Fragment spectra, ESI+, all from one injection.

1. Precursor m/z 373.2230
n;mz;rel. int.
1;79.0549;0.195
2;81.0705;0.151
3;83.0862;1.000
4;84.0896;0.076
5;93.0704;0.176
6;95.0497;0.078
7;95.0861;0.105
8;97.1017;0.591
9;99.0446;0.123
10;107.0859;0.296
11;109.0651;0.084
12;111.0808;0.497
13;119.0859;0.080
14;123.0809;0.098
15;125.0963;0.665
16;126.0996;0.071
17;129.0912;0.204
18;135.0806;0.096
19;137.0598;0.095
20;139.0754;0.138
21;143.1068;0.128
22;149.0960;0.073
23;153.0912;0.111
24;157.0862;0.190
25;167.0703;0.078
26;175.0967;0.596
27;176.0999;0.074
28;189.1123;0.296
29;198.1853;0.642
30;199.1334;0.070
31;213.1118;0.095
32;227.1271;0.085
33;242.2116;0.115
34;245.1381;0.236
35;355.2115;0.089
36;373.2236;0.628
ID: Tentative composition C19H33O7+. A better scan would help confirm this. Retention time: 3.6 min.
Fragment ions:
373.2236 = C19H33O7+ (precursor)
355.2115 = C19H31O6+ (loss of H2O)
245.1381 = C12H21O5+
227.1271 = C12H19O4+
213.1118 = C11H17O4+
199.1334 = C11H19O3+
189.1123 = C9H17O4+
175.0967 = C8H15O4+
167.0703 = C9H11O3+
157.0862 = C8H13O3+
153.0912 = C9H13O2+
149.0960 = C10H13O+
143.1068 = C8H15O2+
139.0754 = C8H11O2+
137.0598 = C8H9O2+
135.0806 = C9H11O+
129.0912 = C7H13O2+
119.0859 = C9H11+
111.0808 = C7H11O+
109.0651 = C7H9O+
107.0859 = C8H11+
99.0446 = C5H7O2+
97.1017 = C7H13+
95.0861 = C7H11+
95.0497 = C6H7O+
93.0704 = C7H9+
83.0862 = C6H11+
81.0705 = C6H9+
79.0549 = C6H7+

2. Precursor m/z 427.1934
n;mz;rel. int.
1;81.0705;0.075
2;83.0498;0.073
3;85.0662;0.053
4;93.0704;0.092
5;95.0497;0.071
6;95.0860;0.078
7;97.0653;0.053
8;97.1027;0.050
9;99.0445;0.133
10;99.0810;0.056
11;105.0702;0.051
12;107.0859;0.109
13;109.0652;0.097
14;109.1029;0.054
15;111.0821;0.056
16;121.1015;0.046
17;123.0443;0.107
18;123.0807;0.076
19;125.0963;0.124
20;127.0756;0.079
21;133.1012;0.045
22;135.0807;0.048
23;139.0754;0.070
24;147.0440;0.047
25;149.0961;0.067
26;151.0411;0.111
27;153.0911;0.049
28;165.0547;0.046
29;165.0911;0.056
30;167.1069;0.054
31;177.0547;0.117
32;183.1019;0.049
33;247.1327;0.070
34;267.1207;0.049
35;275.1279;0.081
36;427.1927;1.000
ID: Tentative composition C19H32NaO9+. A better scan would help confirm this. Retention time: 3.6 min.
Fragment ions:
427.1927 = C19H32NaO9+ (precursor)
275.1279 = C16H19O4+
267.1207 = C12H20NaO5+
183.1019 = C10H15O3+
177.0547 = C10H9O3+
167.1069 = C10H15O2+
165.0911 = C10H13O2+
165.0547 = C9H9O3+
153.0911 = C9H13O2+
149.0961 = C10H13O+
147.0440 = C9H7O2+
139.0754 = C8H11O2+
135.0807 = C9H11O+
133.1012 = C10H13+
127.0756 = C7H11O2+
123.0443 = C7H7O2+
121.1015 = C9H13+
109.0652 = C7H9O+
107.0859 = C8H11+
105.0702 = C8H9+
99.0810 = C6H11O+
99.0445 = C5H7O2+
97.0653 = C6H9O+
95.0860 = C7H11+
95.0497 = C6H7O+
93.0704 = C7H9+
83.0498 = C5H7O+
81.0705 = C6H9+

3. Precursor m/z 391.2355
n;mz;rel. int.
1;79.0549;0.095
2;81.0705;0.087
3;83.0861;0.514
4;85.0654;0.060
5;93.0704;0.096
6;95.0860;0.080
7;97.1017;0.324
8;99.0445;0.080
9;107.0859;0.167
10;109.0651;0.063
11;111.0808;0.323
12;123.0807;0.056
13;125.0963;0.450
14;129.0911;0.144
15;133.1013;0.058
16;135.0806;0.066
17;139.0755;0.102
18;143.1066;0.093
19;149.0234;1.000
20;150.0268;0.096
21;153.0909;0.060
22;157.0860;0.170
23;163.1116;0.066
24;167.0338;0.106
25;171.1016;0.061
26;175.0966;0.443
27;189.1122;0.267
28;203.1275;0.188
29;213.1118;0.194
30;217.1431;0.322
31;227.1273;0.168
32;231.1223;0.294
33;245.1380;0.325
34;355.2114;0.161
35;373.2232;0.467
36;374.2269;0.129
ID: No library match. Ranked ion formulas (unconfirmed): C20H31N4O4+ (93% of fragment height). By mass alone: 157.0860 C8H13O3+, 143.1066 C8H15O2+, 135.0806 C9H11O+, 133.1013 C10H13+, 129.0911 C7H13O2+, 111.0808 C7H11O+, 109.0651 C7H9O+, 107.0859 C8H11+, 99.0445 C5H7O2+, 97.1017 C7H13+, 95.0860 C7H11+, 93.0704 C7H9+, 85.0654 C5H9O+, 83.0861 C6H11+, 81.0705 C6H9+, 79.0549 C6H7+. Retention time: 3.6 min.

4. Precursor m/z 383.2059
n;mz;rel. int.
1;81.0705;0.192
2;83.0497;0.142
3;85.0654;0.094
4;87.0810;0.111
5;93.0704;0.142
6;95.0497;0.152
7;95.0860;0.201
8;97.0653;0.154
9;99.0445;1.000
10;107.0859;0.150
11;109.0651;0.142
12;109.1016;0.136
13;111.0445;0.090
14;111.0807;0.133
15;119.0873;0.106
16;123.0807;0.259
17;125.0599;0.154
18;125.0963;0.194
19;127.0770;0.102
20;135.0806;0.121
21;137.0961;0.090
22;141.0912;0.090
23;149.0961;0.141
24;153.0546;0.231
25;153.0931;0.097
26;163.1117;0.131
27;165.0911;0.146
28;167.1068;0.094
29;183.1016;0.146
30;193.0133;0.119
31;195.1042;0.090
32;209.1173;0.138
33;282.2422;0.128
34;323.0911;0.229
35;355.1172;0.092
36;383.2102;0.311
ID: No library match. Ranked ion formulas (unconfirmed): C20H31O7+ (95% of fragment height). Under C20H31O7+: peaks explained: 209.1173 C12H17O3+, 193.0133 C9H5O5+, 183.1016 C10H15O3+, 167.1068 C10H15O2+, 165.0911 C10H13O2+, 163.1117 C11H15O+, 153.0546 C8H9O3+, 149.0961 C10H13O+, 141.0912 C8H13O2+, 137.0961 C9H13O+, 135.0806 C9H11O+, 125.0599 C7H9O2+, 111.0807 C7H11O+, 111.0445 C6H7O2+, 109.1016 C8H13+, 109.0651 C7H9O+, 107.0859 C8H11+, 99.0445 C5H7O2+, 97.0653 C6H9O+, 95.0860 C7H11+, 95.0497 C6H7O+, 93.0704 C7H9+, 87.0810 C5H11O+, 85.0654 C5H9O+, 83.0497 C5H7O+, 81.0705 C6H9+. Retention time: 3.6 min.

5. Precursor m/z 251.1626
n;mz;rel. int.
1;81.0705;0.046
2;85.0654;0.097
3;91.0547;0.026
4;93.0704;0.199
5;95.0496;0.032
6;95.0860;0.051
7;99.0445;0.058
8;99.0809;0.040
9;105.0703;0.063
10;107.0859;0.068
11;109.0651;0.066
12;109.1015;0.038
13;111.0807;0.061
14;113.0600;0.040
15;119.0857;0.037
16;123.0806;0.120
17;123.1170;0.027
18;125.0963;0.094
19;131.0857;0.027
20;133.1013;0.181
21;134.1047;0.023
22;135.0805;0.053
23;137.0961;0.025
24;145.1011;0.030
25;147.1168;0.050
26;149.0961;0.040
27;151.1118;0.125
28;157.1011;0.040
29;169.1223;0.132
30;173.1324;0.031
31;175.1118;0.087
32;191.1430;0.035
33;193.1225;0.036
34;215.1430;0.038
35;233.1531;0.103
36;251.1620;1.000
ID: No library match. Formula: undetermined. Losses from the precursor: H2O to 233.1531, 2 H2O to 215.1430, C2H4O2 to 191.1430. By mass alone: 173.1324 C13H17+, 151.1118 C10H15O+, 149.0961 C10H13O+, 147.1168 C11H15+, 145.1011 C11H13+, 137.0961 C9H13O+, 135.0805 C9H11O+, 133.1013 C10H13+, 131.0857 C10H11+, 123.1170 C9H15+, 119.0857 C9H11+, 113.0600 C6H9O2+, 111.0807 C7H11O+, 109.1015 C8H13+, 109.0651 C7H9O+, 107.0859 C8H11+, 105.0703 C8H9+, 99.0809 C6H11O+, 99.0445 C5H7O2+, 95.0860 C7H11+, 85.0654 C5H9O+, 81.0705 C6H9+. Retention time: 3.6 min.

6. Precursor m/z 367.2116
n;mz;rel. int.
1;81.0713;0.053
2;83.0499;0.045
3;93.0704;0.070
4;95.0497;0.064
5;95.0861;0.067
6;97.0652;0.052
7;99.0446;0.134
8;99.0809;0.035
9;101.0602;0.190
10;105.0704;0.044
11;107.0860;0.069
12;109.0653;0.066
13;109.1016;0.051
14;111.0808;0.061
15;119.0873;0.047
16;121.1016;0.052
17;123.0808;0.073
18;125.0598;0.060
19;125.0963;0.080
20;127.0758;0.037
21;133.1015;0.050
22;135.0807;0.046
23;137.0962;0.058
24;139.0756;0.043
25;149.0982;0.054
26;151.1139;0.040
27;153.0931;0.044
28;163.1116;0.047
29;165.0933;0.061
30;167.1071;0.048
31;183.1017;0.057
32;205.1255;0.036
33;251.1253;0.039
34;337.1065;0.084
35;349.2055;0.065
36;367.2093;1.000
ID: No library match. Formula: undetermined. By mass alone: 137.0962 C9H13O+, 135.0807 C9H11O+, 133.1015 C10H13+, 127.0758 C7H11O2+, 125.0598 C7H9O2+, 121.1016 C9H13+, 111.0808 C7H11O+, 109.1016 C8H13+, 109.0653 C7H9O+, 107.0860 C8H11+, 105.0704 C8H9+, 101.0602 C5H9O2+, 99.0809 C6H11O+, 99.0446 C5H7O2+, 97.0652 C6H9O+, 95.0861 C7H11+, 95.0497 C6H7O+, 93.0704 C7H9+, 83.0499 C5H7O+. Retention time: 3.6 min.

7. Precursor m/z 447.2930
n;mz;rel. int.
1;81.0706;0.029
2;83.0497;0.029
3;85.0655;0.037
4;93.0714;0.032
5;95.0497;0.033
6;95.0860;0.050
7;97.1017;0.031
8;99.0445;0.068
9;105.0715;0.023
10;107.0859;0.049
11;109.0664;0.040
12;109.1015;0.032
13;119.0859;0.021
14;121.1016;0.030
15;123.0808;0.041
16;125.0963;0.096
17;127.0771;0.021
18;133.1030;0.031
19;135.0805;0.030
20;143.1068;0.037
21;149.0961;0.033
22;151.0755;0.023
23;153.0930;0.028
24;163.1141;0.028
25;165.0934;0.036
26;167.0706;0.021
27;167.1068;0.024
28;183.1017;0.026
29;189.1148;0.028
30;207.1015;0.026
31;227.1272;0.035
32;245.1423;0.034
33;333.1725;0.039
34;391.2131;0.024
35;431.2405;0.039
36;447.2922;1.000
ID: C21H44NaO8+; most likely C21H44O8 as [M+Na]+. No structure assigned. Another ion of the same compound would help confirm this. Retention time: 3.6 min.
Fragment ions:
447.2922 = C21H44NaO8+ (precursor)
227.1272 = C12H19O4+
207.1015 = C12H15O3+
183.1017 = C10H15O3+
167.1068 = C10H15O2+
167.0706 = C9H11O3+
151.0755 = C9H11O2+
149.0961 = C10H13O+
143.1068 = C8H15O2+
135.0805 = C9H11O+
121.1016 = C9H13+
119.0859 = C9H11+
109.1015 = C8H13+
107.0859 = C8H11+
99.0445 = C5H7O2+
97.1017 = C7H13+
95.0860 = C7H11+
95.0497 = C6H7O+
85.0655 = C5H9O+
83.0497 = C5H7O+
81.0706 = C6H9+

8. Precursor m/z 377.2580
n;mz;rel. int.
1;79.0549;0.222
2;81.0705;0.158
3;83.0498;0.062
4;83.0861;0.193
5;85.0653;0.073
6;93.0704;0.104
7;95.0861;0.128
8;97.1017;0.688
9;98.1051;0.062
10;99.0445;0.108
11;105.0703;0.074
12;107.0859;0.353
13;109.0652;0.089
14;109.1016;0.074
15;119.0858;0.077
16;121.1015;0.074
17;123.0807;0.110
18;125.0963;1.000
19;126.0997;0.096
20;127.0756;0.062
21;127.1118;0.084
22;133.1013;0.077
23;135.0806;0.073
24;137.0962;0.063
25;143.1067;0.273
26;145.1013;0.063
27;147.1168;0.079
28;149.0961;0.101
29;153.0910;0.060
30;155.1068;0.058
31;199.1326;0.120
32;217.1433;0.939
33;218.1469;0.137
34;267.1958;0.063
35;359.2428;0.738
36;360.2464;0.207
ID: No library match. Formula: undetermined. By mass alone: 155.1068 C9H15O2+, 149.0961 C10H13O+, 147.1168 C11H15+, 145.1013 C11H13+, 143.1067 C8H15O2+, 137.0962 C9H13O+, 135.0806 C9H11O+, 133.1013 C10H13+, 127.1118 C8H15O+, 127.0756 C7H11O2+, 121.1015 C9H13+, 119.0858 C9H11+, 109.1016 C8H13+, 109.0652 C7H9O+, 107.0859 C8H11+, 105.0703 C8H9+, 99.0445 C5H7O2+, 97.1017 C7H13+, 95.0861 C7H11+, 93.0704 C7H9+, 85.0653 C5H9O+, 83.0861 C6H11+, 83.0498 C5H7O+, 81.0705 C6H9+, 79.0549 C6H7+. Retention time: 3.6 min.

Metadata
Listed for the study as a whole: Homo sapiens, environmental samples
Instrument: Orbitrap (Q-Exactive)
Study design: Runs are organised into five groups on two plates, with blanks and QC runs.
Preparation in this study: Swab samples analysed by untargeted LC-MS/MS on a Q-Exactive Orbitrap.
Material: swab
